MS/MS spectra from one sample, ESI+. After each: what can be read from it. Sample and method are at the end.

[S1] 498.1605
- 139.038 (100) <C7H7O3+>
- 140.040 (10)
- 150.053 (8) <C8H8NO2+>
- 151.037 (9) <C8H7O3+>
- 167.034 (14) <C8H7O4+>
- 168.064 (11) <C8H10NO3+>
- 169.050 (8) <C8H9O4+>
- 180.066 (23) <C9H10NO3+>
- 198.073 (21) <C9H12NO4+>
- 291.085 (28) <C15H15O6+>
- 301.074 (10) <C9H17O11+>
- 318.096 (31) <C16H16NO6+>
- 319.080 (12) <C16H15O7+>
- 336.106 (30) <C16H18NO7+>
- 481.174 (6)
- 495.192 (6)
- 495.231 (6)
- 496.200 (11)
ID: Ion C22H28NO12+, likely [M+H]+ of C22H27NO12; structure open. Likely class: Flavonoids. Estimated probability 0.89. Elutes at 1.3 min.

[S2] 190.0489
- 89.038 (4) <C7H5+>
- 116.049 (26) <C8H6N+>
- 144.043 (37) <C9H6NO+>
- 162.054 (100) <C9H8NO2+>
ID: [M+H]+ of C10H7NO3, probably Kynurenic acid, O=C(O)c1cc(=O)c2ccccc2[nH]1. Likely class: Quinolines and derivatives. Estimated probability 0.78. Elutes at 1.4 min.
Possible structures for C10H7NO3 [M+H]+ (probability): Kynurenic acid, O=C(O)c1cc(=O)c2ccccc2[nH]1: 78% | 8-hydroxy-2-quinolinecarboxylic acid, O=C(O)c1ccc2cccc(O)c2n1: 5% | other: 17%

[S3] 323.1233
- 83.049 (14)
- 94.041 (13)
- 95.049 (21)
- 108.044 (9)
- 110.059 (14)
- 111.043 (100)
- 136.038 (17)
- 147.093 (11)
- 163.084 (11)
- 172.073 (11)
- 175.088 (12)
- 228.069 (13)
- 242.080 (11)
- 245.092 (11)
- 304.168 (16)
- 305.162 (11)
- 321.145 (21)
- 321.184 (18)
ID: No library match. No confident formula. Mass differences fit C6H8O6 to 147.093. Elutes at 1.4 min.

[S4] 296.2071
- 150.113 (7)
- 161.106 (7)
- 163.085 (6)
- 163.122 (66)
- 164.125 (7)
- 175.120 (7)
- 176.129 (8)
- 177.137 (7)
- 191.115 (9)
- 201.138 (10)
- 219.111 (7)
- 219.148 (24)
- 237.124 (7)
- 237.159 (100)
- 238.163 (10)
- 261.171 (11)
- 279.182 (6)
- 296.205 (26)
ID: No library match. No confident formula. Mass differences fit H2O + NH3 to 261.171. Elutes at 1.4 min.

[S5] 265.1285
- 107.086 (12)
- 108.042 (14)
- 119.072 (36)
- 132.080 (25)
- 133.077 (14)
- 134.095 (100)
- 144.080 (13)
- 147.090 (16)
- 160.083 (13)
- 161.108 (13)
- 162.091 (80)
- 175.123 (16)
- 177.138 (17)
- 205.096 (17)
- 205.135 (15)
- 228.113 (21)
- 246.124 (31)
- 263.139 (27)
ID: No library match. Formula candidates: C12H17N4O3+ 0.41. Low-mass fragments fit 144.080 C10H10N+, 107.086 C8H11+. Elutes at 1.4 min.

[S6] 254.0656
- 108.042 (14) <C6H6NO+>
- 120.042 (13) <C7H6NO+>
- 134.062 (25)
- 136.075 (15) <C8H10NO+>
- 138.053 (14) <C7H8NO2+>
- 140.033 (18) <C6H6NO3+>
- 141.017 (39) <C6H5O4+>
- 147.091 (13)
- 149.106 (15)
- 151.085 (32)
- 154.050 (13) <C7H8NO3+>
- 162.054 (19) <C9H8NO2+>
- 163.122 (100)
- 164.124 (14)
- 177.100 (13)
- 180.064 (90) <C9H10NO3+>
- 208.060 (37) <C10H10NO4+>
- 254.067 (13) <C11H12NO6+ (precursor)>
ID: Ion C11H12NO6+, likely [M+H]+ of C11H11NO6; structure open. Likely class: Carboxylic acids and derivatives. Estimated probability 0.71. Elutes at 1.4 min.

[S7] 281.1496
- 135.089 (10) <C8H11N2+>
- 147.090 (10) <C9H11N2+>
- 148.096 (8) <C6H14NO3+>
- 149.108 (20) <C9H13N2+>
- 159.089 (8)
- 161.107 (24) <C10H13N2+>
- 163.085 (10) <C9H11N2O+>
- 175.122 (18) <C11H15N2+>
- 177.101 (23) <C10H13N2O+>
- 181.093 (9)
- 189.100 (9) <C11H13N2O+>
- 191.115 (12) <C11H15N2O+>
- 197.067 (10)
- 203.120 (20)
- 207.112 (9) <C11H15N2O2+>
- 221.128 (14) <C12H17N2O2+>
- 279.170 (18)
- 281.149 (100) <C14H21N2O4+ (precursor)>
ID: Tentative composition C14H21N2O4+. Estimated probability 0.63. Elutes at 1.4 min.

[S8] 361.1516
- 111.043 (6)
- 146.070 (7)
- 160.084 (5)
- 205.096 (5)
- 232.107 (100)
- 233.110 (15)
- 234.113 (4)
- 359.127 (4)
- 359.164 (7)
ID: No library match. Formula candidates: C15H26N2O6P+ 0.09. Mass differences fit C5H7NO3 to 232.107. Elutes at 1.5 min.

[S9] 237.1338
- 94.028 (14) <C5H4NO+>
- 108.044 (6) <C6H6NO+>
- 112.038 (47) <C5H6NO2+>
- 122.022 (15) <C6H4NO2+>
- 122.059 (10) <C7H8NO+>
- 140.033 (45)
- 145.076 (7) <C9H9N2+>
- 147.089 (6) <C9H11N2+>
- 149.071 (49) <C8H9N2O+>
- 150.053 (100) <C8H8NO2+>
- 151.058 (7)
- 159.089 (6)
- 160.074 (8) <C10H10NO+>
- 177.101 (88) <C10H13N2O+>
- 178.085 (53) <C10H12NO2+>
- 179.091 (7)
- 202.097 (16) <C11H12N3O+>
- 237.132 (6) <C11H17N4O2+ (precursor)>
ID: Tentative composition C11H17N4O2+. This spectrum alone may not be enough to confirm it. Estimated probability 0.53. Elutes at 1.5 min.

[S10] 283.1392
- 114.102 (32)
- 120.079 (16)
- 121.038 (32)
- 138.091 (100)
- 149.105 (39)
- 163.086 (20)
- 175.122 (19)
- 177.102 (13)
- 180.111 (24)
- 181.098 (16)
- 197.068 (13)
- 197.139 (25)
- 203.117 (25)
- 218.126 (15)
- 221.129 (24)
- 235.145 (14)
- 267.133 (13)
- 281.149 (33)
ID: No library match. No confident formula. Mass differences fit C3H2O3 to 197.139. Elutes at 1.5 min.

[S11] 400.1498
- 146.070 (11) <C8H8N3+>
- 160.088 (7)
- 176.081 (7) <C9H10N3O+>
- 188.078 (8)
- 200.083 (7)
- 266.128 (10) <C16H16N3O+>
- 294.123 (27) <C17H16N3O2+>
- 295.125 (7)
- 310.118 (27) <C17H16N3O3+>
- 311.121 (8)
- 336.135 (13) <C19H18N3O3+>
- 340.129 (100) <C18H18N3O4+>
- 341.133 (21)
- 342.133 (5)
- 354.145 (5) <C19H20N3O4+>
- 364.130 (11) <C20H18N3O4+>
- 382.141 (19)
- 400.154 (8)
ID: Ion C20H22N3O6+, likely [M+H]+ of C20H21N3O6; structure open. Estimated probability 0.87. Elutes at 1.5 min.

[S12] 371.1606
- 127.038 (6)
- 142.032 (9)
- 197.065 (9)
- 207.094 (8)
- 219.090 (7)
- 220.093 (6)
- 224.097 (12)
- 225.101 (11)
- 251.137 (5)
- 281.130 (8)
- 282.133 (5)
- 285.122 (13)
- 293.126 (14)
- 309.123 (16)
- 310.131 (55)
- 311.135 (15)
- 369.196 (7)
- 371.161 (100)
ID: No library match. No confident formula. Mass differences fit C6H10O4 to 225.101. Elutes at 1.6 min.

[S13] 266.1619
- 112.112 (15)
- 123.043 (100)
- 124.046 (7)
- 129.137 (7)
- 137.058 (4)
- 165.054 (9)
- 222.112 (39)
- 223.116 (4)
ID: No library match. Formula candidates: C12H20N5O2+ 0.13. Low-mass fragments fit 129.137 C7H17N2+, 112.112 C7H14N+. Elutes at 1.6 min.

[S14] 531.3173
- 165.054 (5) <C9H9O3+>
- 222.112 (100) <C12H16NO3+>
- 223.115 (14)
- 293.185 (96)
- 294.188 (18)
- 531.318 (26) <C28H43N4O6+ (precursor)>
ID: [M+H]+ of C28H42N4O6, probably Kukoamine A, O=C(CCc1ccc(O)c(O)c1)NCCCNCCCCNCCCNC(=O)CCc1ccc(O)c(O)c1. Likely class: Phenols. Estimated probability 0.80. Elutes at 1.6 min.
Possible structures for C28H42N4O6 [M+H]+ (probability): Kukoamine A, O=C(CCc1ccc(O)c(O)c1)NCCCNCCCCNCCCNC(=O)CCc1ccc(O)c(O)c1: 80% | Kukoamine B, NCCCN(CCCCNCCCNC(=O)CCc1ccc(O)c(O)c1)C(=O)CCc1ccc(O)c(O)c1: 14% | other: 6%

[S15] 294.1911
- 133.076 (8) <C8H9N2+>
- 146.085 (10)
- 147.090 (16) <C9H11N2+>
- 161.106 (11) <C10H13N2+>
- 163.121 (11) <C10H15N2+>
- 175.123 (10) <C11H15N2+>
- 176.130 (13)
- 187.122 (100) <C12H15N2+>
- 188.125 (14)
- 189.138 (23) <C12H17N2+>
- 205.130 (15)
- 217.132 (65) <C13H17N2O+>
- 235.106 (17)
- 235.143 (49) <C13H19N2O2+>
- 236.146 (10)
- 237.157 (10) <C13H21N2O2+>
- 241.147 (11)
- 294.188 (18) <C14H24N5O2+ (precursor)>
ID: Ion C14H24N5O2+, likely [M+H]+ of C14H23N5O2; structure open. This scan alone may not settle the call. Estimated probability 0.76. Elutes at 1.7 min.

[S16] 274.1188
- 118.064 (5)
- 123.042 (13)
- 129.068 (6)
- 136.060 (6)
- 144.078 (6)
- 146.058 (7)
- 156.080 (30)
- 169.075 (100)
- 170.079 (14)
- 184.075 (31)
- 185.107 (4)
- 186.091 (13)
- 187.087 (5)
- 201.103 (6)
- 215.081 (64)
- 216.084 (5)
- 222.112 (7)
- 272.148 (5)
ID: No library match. Formula candidates: C14H16N3O3+ 0.66. The first would be C14H15N3O3 as [M+H]+. If C14H16N3O3+: fragments: 215.081 C12H11N2O2+, 201.103 C12H13N2O+, 187.087 C11H11N2O+, 186.091 C12H12NO+, 185.107 C12H13N2+, 184.075 C12H10NO+, 169.075 C11H9N2+, 156.080 C11H10N+, 146.058 C9H8NO+, 129.068 C10H9+, 123.042 C7H7O2+, 118.064 C8H8N+. Elutes at 1.7 min.

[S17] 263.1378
- 112.111 (14) <C7H14N+>
- 123.043 (100) <C7H7O2+>
- 124.045 (5)
- 129.139 (9)
- 133.075 (6) <C8H9N2+>
- 145.077 (12)
- 146.083 (6)
- 162.078 (13)
- 163.086 (32) <C9H11N2O+>
- 165.055 (9) <C9H9O3+>
- 175.086 (6) <C10H11N2O+>
- 222.111 (30) <C12H16NO3+>
- 263.139 (18) <C14H19N2O3+ (precursor)>
ID: Tentative composition C14H19N2O3+. Estimated probability 0.63. Elutes at 1.7 min.

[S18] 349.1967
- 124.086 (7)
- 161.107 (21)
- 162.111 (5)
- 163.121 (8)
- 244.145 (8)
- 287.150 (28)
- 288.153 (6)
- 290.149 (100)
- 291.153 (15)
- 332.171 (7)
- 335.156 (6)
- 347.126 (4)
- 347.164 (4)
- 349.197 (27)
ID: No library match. No confident formula. Elutes at 1.7 min.

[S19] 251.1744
- 121.075 (8) <C7H9N2+>
- 123.092 (25) <C7H11N2+>
- 135.091 (8) <C8H11N2+>
- 136.098 (6)
- 148.078 (6)
- 149.106 (100) <C9H13N2+>
- 150.062 (5)
- 150.108 (9)
- 161.107 (9) <C10H13N2+>
- 163.085 (7) <C9H11N2O+>
- 163.123 (8) <C10H15N2+>
- 175.124 (6)
- 177.101 (15) <C10H13N2O+>
- 192.101 (6) <C11H14NO2+>
- 195.112 (39) <C10H15N2O2+>
- 196.116 (4)
- 249.121 (5)
- 251.174 (25) <C14H23N2O2+ (precursor)>
ID: Ion C14H23N2O2+, likely [M+H]+ of C14H22N2O2; structure open. Estimated probability 0.86. Elutes at 1.7 min.
Possible structures for C14H22N2O2 [M+H]+ (probability): 4-[6-(dimethylamino)-3-pyridinyl]-2,2-dimethyloxan-4-ol, CN(C)c1ccc(C2(O)CCOC(C)(C)C2)cn1: 13% | other: 87%

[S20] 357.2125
- 70.066 (12) <C4H8N+>
- 112.087 (19) <C5H10N3+>
- 136.112 (12) <C9H14N+>
- 150.126 (14) <C10H16N+>
- 163.039 (15) <C9H7O3+>
- 176.068 (7)
- 178.134 (14)
- 189.103 (7)
- 195.158 (8) <C10H19N4+>
- 208.128 (8) <C7H18N3O4+>
- 209.176 (22) <C11H21N4+>
- 213.117 (8) <C5H17N4O5+>
- 256.060 (7)
- 298.164 (61) <C15H24NO5+>
- 299.165 (6)
- 340.188 (9)
- 355.190 (7)
- 357.212 (100) <C16H29N4O5+ (precursor)>
ID: Ion C16H29N4O5+, likely [M+H]+ of C16H28N4O5; structure open. Estimated probability 0.83. Elutes at 1.8 min.

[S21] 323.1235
- 83.050 (12) <C5H7O+>
- 95.048 (32) <C6H7O+>
- 111.043 (100) <C6H7O2+>
- 112.045 (10)
- 123.056 (9) <C6H7N2O+>
- 133.075 (11) <C8H9N2+>
- 136.039 (14) <C7H6NO2+>
- 150.055 (10) <C8H8NO2+>
- 178.049 (12) <C9H8NO3+>
- 179.080 (71) <C9H11N2O2+>
- 180.082 (10)
- 202.086 (9) <C12H12NO2+>
- 217.096 (10) <C12H13N2O2+>
- 228.066 (14) <C13H10NO3+>
- 265.116 (51) <C13H17N2O4+>
- 270.074 (9) <C15H12NO4+>
- 307.138 (11)
- 321.184 (14)
ID: Tentative composition C15H19N2O6+. Estimated probability 0.60. Elutes at 1.8 min.

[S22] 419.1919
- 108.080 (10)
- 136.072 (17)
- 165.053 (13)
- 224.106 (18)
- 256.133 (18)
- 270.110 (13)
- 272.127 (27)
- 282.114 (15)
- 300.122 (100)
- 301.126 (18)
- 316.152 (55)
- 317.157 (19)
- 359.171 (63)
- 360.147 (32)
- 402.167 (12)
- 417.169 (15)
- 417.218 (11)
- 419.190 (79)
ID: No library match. No confident formula. Mass differences fit C2H4O2 to 359.171. Elutes at 1.9 min.

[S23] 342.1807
- 111.043 (6) <C6H7O2+>
- 124.072 (7)
- 127.037 (7) <C6H7O3+>
- 138.091 (6) <C8H12NO+>
- 143.071 (5)
- 144.079 (100) <C10H10N+>
- 145.079 (11)
- 163.085 (5) <C9H11N2O+>
- 165.101 (7) <C9H13N2O+>
- 175.086 (6) <C10H11N2O+>
- 179.116 (7) <C10H15N2O+>
- 189.102 (7) <C11H13N2O+>
- 199.121 (5) <C13H15N2+>
- 237.123 (13) <C12H17N2O3+>
- 264.086 (7)
- 323.181 (7)
- 340.145 (5)
- 342.182 (7) <C19H24N3O3+ (precursor)>
ID: Ion C19H24N3O3+, likely [M+H]+ of C19H23N3O3; structure open. Estimated probability 0.81. Elutes at 1.9 min.

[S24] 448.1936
- 259.118 (100)
- 260.121 (18)
- 284.113 (19)
- 301.140 (12)
- 302.124 (32) <C14H16N5O3+>
- 303.127 (5)
- 406.172 (27) <C18H24N5O6+>
- 407.174 (7)
- 448.193 (45) <C19H26N7O6+ (precursor)>
ID: [M+H]+ of C19H25N7O6; best candidate, uncertain: NC1=NC2NCC(CNc3ccc(C(=O)NC(CCC(=O)O)C(=O)O)cc3)NC2C(=O)N1. Likely class: Carboxylic acids and derivatives. Estimated probability 0.59. Elutes at 1.9 min.
Possible structures for C19H25N7O6 [M+H]+ (probability): NC1=NC2NCC(CNc3ccc(C(=O)NC(CCC(=O)O)C(=O)O)cc3)NC2C(=O)N1: 59% | other: 41%

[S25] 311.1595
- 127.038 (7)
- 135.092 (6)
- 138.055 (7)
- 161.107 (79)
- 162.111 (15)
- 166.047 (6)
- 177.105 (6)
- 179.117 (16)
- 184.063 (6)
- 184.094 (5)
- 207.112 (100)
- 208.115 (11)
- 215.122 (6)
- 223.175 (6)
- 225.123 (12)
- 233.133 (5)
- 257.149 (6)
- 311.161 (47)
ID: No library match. Formula candidates: C15H23N2O5+ 0.41. Mass differences fit C5H8O4 to 179.117. Elutes at 2.0 min.

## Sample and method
Species: Solanum tuberosum
Instrument: maXis
Study design: Metabolite profiling of potato samples, probably covering several varieties or preparations with three replicates each. The runs include blanks and standard mixes.
Preparation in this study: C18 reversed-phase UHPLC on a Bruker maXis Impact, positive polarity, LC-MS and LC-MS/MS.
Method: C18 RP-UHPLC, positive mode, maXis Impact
Study: Food potato 2018
Tags: Food, potato
